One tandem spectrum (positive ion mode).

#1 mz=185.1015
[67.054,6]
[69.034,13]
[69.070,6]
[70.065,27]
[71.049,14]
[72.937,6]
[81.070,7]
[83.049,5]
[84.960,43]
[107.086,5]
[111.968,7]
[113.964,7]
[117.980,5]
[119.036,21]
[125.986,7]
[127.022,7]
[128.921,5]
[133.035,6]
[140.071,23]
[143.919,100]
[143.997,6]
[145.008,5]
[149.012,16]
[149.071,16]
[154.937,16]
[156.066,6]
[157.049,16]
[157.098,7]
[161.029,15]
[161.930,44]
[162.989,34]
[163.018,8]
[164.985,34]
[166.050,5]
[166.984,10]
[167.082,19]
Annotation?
Small ions: 81.070 C6H9+, 71.049 C4H7O+, 70.065 C4H8N+, 69.070 C5H9+, 69.034 C4H5O+, 67.054 C5H7+. RT 1.7 min.

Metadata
Organism or sample type: Pan troglodytes
Acquired on: Q Exactive
Study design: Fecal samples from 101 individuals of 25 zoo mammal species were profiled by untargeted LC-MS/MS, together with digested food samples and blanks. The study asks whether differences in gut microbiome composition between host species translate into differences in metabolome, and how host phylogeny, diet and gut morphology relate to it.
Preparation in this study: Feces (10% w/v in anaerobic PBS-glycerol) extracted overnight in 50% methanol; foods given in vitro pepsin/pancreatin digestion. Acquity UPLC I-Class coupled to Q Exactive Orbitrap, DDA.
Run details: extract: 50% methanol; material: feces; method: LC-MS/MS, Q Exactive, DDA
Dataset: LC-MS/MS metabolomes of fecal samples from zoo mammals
Tags: Feces
Accession: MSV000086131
